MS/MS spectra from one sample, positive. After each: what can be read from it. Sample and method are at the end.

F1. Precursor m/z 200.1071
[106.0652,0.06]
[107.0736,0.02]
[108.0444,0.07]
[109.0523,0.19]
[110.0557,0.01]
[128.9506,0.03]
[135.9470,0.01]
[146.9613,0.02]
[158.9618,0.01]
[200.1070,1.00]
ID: Likely formula C13H13NO ([M+H]+, ion C13H14NO+). (p = 1.00). Elutes at 258 s.
Annotated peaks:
200.1070 C13H14NO+ (precursor)
109.0523 C6H7NO+•
108.0444 C6H6NO+
107.0736 C7H9N+•
106.0652 C7H8N+
Chance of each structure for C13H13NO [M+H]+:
p-(p-Toluidino)phenol, Cc1ccc(Nc2ccc(O)cc2)cc1: 16%
4-(2-methylanilino)phenol, Cc1ccccc1Nc1ccc(O)cc1: 3%
other: 81%

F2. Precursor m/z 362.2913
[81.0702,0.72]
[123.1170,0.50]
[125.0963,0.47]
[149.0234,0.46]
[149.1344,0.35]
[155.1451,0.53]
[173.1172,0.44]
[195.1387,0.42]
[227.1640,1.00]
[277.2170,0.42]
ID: Likely formula C19H36O5 ([M+NH4]+, ion C19H40NO5+). (p = 0.77). Elutes at 258 s.
Annotated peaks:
277.2170 C18H29O2+
195.1387 C12H19O2+
173.1172 C9H17O3+
125.0963 C8H13O+
123.1170 C9H15+
81.0702 C6H9+

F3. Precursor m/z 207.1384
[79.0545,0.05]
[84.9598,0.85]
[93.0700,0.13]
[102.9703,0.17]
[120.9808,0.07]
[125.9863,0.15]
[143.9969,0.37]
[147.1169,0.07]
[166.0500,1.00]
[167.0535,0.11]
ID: Ion formula C13H19O2+; adduct and structure open. This scan alone may not settle the call. Some main peaks are unassigned, so the spectrum may be mixed. Elutes at 255 s.

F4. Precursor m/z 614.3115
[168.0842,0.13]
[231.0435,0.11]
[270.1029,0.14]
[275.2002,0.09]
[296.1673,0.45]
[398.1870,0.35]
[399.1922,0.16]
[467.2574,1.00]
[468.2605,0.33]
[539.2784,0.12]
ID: Likely formula C29H47N3O9S ([M+H]+, ion C29H48N3O9S+). This ion alone may not settle the call. (p = 0.81). Elutes at 259 s.
Annotated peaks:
539.2784 C27H43N2O7S+
467.2574 C24H39N2O5S+
296.1673 C16H26NO2S+
275.2002 C18H27O2+
270.1029 C18H12N3+
168.0842 C9H14NS+

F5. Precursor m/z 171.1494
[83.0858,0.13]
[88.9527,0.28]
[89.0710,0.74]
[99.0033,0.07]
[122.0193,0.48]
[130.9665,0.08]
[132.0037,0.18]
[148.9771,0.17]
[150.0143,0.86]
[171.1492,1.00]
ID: Tentative composition C9H19N2O+. This spectrum alone may not be enough to confirm it. Some main peaks are unassigned, so the spectrum may be mixed. Elutes at 255 s.

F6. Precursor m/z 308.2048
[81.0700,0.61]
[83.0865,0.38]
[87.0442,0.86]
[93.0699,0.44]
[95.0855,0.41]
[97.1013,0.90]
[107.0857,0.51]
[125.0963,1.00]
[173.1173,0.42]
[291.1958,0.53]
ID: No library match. No confident formula. By mass alone: 107.0857 C8H11+, 97.1013 C7H13+, 95.0855 C7H11+, 93.0699 C7H9+, 87.0442 C4H7O2+, 83.0865 C6H11+, 81.0700 C6H9+. Elutes at 260 s.

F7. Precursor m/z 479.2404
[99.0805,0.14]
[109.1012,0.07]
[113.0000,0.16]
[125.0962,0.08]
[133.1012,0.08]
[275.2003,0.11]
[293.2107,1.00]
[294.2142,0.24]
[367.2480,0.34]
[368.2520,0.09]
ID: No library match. No confident formula. By mass alone: 133.1012 C10H13+, 109.1012 C8H13+. Elutes at 259 s.

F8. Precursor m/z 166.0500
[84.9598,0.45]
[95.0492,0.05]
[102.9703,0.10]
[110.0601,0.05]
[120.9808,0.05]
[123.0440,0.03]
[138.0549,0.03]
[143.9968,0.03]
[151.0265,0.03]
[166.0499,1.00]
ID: Probably not a sample metabolite as such: calcium adduct ion, CaC2H12N3O3+. (p = 0.59). Elutes at 260 s.

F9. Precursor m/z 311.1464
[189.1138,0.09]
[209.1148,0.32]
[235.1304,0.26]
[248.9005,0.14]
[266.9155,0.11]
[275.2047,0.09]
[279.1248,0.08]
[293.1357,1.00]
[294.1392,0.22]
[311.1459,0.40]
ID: Likely formula C14H24O6 ([M+Na]+, ion C14H24NaO6+). (p = 0.80). Elutes at 257 s.
Annotated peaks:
311.1459 C14H24NaO6+ (precursor)
293.1357 C14H22NaO5+
235.1304 C12H20NaO3+
209.1148 C10H18NaO3+

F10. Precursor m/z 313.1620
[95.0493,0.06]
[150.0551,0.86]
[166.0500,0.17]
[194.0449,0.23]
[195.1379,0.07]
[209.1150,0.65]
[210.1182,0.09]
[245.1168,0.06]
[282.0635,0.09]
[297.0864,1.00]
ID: Tentative composition C14H26NaO6+. This ion alone may not settle the call. Some main peaks are unassigned, so the spectrum may be mixed. Elutes at 260 s.

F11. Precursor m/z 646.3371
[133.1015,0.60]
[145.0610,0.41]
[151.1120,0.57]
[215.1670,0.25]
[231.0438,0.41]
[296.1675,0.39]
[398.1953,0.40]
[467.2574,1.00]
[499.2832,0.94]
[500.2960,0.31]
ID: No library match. No confident formula. By mass alone: 133.1015 C10H13+. Elutes at 258 s.

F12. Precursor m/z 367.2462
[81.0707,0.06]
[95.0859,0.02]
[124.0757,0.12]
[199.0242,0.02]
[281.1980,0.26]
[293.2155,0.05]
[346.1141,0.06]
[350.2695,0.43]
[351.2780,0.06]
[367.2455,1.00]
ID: Tentative composition C21H35O5+. This scan alone may not settle the call. Elutes at 257 s.

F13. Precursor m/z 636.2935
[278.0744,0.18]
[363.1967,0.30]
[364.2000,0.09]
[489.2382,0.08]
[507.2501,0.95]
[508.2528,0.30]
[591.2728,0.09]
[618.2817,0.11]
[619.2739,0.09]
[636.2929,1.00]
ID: Likely formula C29H47N3O9S ([M+Na]+, ion C29H47N3NaO9S+). (p = 0.86). Elutes at 259 s.
Annotated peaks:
636.2929 C29H47N3NaO9S+ (precursor)
618.2817 C29H45N3NaO8S+
591.2728 C28H44N2NaO8S+
507.2501 C24H40N2NaO6S+

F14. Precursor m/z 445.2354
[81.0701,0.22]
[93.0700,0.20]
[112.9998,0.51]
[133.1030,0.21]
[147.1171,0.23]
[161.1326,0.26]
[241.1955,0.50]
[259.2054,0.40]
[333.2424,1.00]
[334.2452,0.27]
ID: Likely formula C22H37O7P ([M+H]+, ion C22H38O7P+). (p = 0.85). Elutes at 256 s.
Annotated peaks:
333.2424 C21H33O3+
259.2054 C18H27O+
241.1955 C18H25+
161.1326 C12H17+
147.1171 C11H15+
112.9998 CH6O4P+
93.0700 C7H9+
81.0701 C6H9+
Chance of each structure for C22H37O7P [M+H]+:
CCC=CCC=CCC=CCC=CCCCCC(=O)OCC(O)COP(=O)(O)OC (in silico): 8%
CCC=CCC=CCC=CCC=CCCCCC(=O)OC(CO)COP(=O)(O)OC (in silico): 3%
other: 89%

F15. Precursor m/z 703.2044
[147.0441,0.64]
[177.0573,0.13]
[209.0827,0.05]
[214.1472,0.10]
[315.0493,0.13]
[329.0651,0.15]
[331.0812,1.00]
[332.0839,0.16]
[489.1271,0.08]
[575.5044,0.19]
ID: Tentative composition C37H35O14+. (p = 0.51). Elutes at 256 s.
Annotated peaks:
489.1271 C20H25O14+
331.0812 C17H15O7+
329.0651 C17H13O7+
315.0493 C16H11O7+
147.0441 C9H7O2+

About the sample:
Organism: Zea mays
Instrument: Q-Exactive
Preparation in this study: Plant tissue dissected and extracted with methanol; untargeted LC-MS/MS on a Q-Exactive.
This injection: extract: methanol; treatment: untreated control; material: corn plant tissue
Dataset: Corn-Bacillus Interaction V
